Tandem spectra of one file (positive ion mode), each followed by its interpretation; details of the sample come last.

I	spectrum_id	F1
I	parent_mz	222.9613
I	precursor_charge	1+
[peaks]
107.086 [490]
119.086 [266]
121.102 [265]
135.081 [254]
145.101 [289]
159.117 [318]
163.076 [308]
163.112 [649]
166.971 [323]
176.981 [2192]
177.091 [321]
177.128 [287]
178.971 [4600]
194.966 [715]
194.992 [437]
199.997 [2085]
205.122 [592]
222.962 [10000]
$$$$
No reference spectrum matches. No formula scored well. Retention time: 346 s.

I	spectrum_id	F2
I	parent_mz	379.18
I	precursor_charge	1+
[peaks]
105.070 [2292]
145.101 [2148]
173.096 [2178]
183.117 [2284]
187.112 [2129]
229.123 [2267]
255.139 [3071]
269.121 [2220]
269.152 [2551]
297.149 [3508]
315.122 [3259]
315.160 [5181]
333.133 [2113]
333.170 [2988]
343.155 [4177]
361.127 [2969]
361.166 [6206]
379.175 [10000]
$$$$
Likely calcium adduct ion: CaC16H34NO4Cl+. Retention time: 330 s.

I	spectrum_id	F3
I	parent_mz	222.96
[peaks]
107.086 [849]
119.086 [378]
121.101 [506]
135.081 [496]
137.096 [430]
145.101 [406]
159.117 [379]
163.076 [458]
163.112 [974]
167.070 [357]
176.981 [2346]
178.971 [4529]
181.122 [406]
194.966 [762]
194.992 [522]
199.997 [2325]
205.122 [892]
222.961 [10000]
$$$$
Reads as inorganic or metal-containing ion. This scan alone may not settle the call. Retention time: 358 s.

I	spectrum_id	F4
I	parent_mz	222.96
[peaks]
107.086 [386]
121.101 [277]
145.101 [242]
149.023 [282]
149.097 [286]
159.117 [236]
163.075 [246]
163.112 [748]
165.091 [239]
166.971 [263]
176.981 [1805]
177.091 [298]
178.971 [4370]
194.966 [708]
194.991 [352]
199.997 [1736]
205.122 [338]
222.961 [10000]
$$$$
Reads as inorganic or metal-containing ion. This scan alone may not settle the call. Retention time: 328 s.

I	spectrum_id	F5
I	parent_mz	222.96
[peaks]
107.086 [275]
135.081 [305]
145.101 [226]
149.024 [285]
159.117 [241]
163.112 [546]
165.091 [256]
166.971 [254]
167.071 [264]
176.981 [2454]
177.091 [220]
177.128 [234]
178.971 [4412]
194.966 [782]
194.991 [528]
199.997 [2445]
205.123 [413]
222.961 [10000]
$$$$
Reads as inorganic or metal-containing ion. This scan alone may not settle the call. Retention time: 366 s.

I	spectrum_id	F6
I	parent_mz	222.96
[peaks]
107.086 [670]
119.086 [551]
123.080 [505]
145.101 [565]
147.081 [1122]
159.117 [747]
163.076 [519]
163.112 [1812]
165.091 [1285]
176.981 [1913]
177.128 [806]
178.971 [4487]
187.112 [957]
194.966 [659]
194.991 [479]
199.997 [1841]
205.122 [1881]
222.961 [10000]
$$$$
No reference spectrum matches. No formula scored well. Retention time: 334 s.

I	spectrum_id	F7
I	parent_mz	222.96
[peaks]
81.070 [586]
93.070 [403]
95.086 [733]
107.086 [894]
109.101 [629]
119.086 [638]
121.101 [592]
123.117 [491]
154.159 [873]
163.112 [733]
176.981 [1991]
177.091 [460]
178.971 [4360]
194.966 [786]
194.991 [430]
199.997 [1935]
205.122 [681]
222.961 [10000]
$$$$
Reads as inorganic or metal-containing ion. This scan alone may not settle the call. Retention time: 340 s.

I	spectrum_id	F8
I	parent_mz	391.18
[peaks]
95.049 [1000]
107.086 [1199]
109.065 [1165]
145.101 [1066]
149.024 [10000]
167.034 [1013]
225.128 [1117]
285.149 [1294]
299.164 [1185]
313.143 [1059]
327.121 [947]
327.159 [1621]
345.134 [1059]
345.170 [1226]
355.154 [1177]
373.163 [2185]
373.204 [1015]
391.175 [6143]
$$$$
Likely calcium adduct ion: CaC17H34NO4Cl+. Retention time: 354 s.

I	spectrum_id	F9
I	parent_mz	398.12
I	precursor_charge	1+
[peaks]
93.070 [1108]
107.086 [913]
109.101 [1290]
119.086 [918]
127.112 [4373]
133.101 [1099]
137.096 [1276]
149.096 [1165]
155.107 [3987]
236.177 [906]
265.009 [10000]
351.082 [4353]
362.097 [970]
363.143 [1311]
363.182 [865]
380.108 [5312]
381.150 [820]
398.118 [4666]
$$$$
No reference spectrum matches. No formula scored well. Fragments with one fitting formula: 155.107 C9H15O2+, 149.096 C10H13O+, 137.096 C9H13O+, 133.101 C10H13+, 127.112 C8H15O+, 119.086 C9H11+, 109.101 C8H13+, 107.086 C8H11+, 93.070 C7H9+. Retention time: 336 s.

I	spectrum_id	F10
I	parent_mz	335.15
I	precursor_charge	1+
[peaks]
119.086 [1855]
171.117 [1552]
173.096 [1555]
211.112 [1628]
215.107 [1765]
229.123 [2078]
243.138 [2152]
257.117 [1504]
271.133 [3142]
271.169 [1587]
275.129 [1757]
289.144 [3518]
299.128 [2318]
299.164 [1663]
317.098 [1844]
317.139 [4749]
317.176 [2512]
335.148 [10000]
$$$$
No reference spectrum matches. No formula scored well. Fragments with one fitting formula: 171.117 C13H15+, 119.086 C9H11+. Retention time: 343 s.

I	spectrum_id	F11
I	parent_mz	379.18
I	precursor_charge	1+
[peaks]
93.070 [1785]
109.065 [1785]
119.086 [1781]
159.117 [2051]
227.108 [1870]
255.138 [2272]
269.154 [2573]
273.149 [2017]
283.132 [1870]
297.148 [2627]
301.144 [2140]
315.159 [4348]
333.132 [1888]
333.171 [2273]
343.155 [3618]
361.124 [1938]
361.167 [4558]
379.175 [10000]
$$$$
Likely calcium adduct ion: CaC16H34NO4Cl+. Retention time: 342 s.

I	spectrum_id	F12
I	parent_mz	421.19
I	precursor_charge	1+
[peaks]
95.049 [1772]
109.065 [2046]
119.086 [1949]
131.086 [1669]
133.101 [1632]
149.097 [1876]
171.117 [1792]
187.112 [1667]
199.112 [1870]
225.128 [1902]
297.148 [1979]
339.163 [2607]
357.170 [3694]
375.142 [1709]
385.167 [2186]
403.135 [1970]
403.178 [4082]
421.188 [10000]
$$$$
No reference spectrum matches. No formula scored well. Fragments with one fitting formula: 171.117 C13H15+, 149.097 C10H13O+, 133.101 C10H13+, 131.086 C10H11+, 119.086 C9H11+, 109.065 C7H9O+, 95.049 C6H7O+. Retention time: 344 s.

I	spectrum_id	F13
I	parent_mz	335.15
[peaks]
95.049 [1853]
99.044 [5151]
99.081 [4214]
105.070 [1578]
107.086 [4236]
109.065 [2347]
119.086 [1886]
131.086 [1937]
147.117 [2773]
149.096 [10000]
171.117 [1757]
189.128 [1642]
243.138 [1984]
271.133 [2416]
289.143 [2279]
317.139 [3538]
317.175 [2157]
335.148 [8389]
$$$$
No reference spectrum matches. No formula scored well. Fragments with one fitting formula: 171.117 C13H15+, 149.096 C10H13O+, 147.117 C11H15+, 131.086 C10H11+, 119.086 C9H11+, 109.065 C7H9O+, 107.086 C8H11+, 105.070 C8H9+, 99.081 C6H11O+, 99.044 C5H7O2+, 95.049 C6H7O+. Retention time: 356 s.

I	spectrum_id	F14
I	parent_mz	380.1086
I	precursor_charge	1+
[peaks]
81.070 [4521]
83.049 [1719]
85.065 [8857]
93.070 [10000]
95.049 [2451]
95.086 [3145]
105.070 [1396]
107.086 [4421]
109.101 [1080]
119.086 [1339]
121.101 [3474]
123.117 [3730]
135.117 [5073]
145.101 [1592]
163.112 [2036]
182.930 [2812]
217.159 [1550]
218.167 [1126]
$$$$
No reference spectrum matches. No formula scored well. Fragments with one fitting formula: 163.112 C11H15O+, 145.101 C11H13+, 135.117 C10H15+, 123.117 C9H15+, 121.101 C9H13+, 119.086 C9H11+, 109.101 C8H13+, 107.086 C8H11+, 105.070 C8H9+, 95.086 C7H11+, 95.049 C6H7O+, 93.070 C7H9+, 85.065 C5H9O+, 83.049 C5H7O+, 81.070 C6H9+. Retention time: 364 s.

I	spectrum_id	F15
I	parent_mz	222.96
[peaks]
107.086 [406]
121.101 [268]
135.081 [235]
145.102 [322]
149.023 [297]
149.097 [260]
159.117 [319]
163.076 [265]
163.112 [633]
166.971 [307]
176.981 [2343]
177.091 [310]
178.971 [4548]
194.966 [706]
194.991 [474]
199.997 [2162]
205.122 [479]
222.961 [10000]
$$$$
Reads as inorganic or metal-containing ion. This scan alone may not settle the call. Retention time: 352 s.

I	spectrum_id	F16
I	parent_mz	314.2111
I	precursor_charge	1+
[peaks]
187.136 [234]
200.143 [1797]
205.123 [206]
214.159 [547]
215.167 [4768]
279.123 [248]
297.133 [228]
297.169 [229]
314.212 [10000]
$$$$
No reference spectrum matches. No formula scored well. Retention time: 373 s.

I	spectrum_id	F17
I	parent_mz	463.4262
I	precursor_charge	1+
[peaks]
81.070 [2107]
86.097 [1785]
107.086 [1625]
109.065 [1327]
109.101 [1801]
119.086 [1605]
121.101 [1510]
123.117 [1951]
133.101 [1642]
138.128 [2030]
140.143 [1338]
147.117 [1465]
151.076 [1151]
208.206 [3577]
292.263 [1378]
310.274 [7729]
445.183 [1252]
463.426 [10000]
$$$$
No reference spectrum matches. No formula scored well. Fragments with one fitting formula: 147.117 C11H15+, 140.143 C9H18N+, 138.128 C9H16N+, 133.101 C10H13+, 123.117 C9H15+, 121.101 C9H13+, 119.086 C9H11+, 109.101 C8H13+, 109.065 C7H9O+, 107.086 C8H11+, 86.097 C5H12N+, 81.070 C6H9+. Retention time: 350 s.

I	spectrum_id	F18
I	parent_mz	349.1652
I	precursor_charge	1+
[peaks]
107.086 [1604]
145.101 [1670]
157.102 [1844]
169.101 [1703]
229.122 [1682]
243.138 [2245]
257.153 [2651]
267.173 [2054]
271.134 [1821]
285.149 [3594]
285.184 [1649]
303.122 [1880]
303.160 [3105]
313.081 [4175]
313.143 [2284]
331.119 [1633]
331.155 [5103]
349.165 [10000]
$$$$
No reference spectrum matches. No formula scored well. Fragments with one fitting formula: 169.101 C13H13+, 157.102 C12H13+, 145.101 C11H13+, 107.086 C8H11+. Retention time: 344 s.

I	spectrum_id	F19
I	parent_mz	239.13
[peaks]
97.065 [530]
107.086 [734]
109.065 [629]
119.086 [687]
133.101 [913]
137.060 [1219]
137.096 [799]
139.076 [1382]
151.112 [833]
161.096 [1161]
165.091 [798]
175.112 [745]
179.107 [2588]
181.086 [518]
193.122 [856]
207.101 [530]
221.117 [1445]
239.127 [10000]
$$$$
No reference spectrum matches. No formula scored well. Fragments with one fitting formula: 151.112 C10H15O+, 133.101 C10H13+, 119.086 C9H11+, 107.086 C8H11+. Retention time: 330 s.

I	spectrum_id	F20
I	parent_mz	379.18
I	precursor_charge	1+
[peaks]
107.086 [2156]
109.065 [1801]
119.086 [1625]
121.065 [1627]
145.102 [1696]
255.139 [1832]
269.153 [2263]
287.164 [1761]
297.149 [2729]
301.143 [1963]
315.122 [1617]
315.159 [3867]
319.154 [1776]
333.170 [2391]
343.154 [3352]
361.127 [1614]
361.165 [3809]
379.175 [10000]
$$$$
Likely calcium adduct ion: CaC16H34NO4Cl+. Retention time: 367 s.

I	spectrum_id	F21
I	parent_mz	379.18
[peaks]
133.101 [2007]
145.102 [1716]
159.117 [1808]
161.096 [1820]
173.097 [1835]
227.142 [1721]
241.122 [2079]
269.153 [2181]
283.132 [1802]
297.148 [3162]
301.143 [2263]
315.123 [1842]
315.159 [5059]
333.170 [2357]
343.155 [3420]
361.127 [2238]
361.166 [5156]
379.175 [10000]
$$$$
Likely calcium adduct ion: CaC16H34NO4Cl+. Retention time: 348 s.

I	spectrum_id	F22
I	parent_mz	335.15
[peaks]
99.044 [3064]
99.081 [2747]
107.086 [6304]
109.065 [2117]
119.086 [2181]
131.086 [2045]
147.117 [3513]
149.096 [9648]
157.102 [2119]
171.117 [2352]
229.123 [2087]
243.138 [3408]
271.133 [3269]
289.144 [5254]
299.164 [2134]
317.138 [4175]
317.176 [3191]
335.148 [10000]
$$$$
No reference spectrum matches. No formula scored well. Fragments with one fitting formula: 171.117 C13H15+, 157.102 C12H13+, 149.096 C10H13O+, 147.117 C11H15+, 131.086 C10H11+, 119.086 C9H11+, 109.065 C7H9O+, 107.086 C8H11+, 99.081 C6H11O+, 99.044 C5H7O2+. Retention time: 372 s.

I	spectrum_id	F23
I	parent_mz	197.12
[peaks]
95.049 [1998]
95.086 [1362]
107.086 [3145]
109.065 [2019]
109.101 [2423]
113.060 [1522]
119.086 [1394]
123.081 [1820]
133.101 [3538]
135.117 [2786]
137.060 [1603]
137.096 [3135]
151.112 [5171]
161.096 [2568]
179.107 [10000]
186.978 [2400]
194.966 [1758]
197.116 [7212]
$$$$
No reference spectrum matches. No formula scored well. Retention time: 325 s.

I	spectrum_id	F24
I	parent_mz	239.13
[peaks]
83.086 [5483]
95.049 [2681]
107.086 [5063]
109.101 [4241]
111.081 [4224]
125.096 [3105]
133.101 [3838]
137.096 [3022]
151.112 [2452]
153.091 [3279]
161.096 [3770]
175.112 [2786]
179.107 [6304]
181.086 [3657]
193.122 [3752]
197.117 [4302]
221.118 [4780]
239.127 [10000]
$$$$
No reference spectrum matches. No formula scored well. Fragments with one fitting formula: 133.101 C10H13+, 109.101 C8H13+, 107.086 C8H11+, 83.086 C6H11+. Retention time: 363 s.

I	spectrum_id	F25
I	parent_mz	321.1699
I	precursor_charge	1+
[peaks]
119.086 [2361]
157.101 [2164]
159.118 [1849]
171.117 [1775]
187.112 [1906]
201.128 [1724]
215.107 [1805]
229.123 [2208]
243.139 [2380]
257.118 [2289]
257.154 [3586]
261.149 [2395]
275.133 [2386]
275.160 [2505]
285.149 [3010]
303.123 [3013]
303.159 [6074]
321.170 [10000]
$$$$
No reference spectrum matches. No formula scored well. Fragments with one fitting formula: 171.117 C13H15+, 159.118 C12H15+, 157.101 C12H13+, 119.086 C9H11+. Retention time: 336 s.

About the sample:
Organism listed for the study: Pseudonitzschia
Mass spectrometer: Q-Exactive
Material: coastal seawater dissolved organic matter
Setting: coastal seawater site
Extract: unfiltered
Dataset: Pseudonitzschia Metabolomes
Accession: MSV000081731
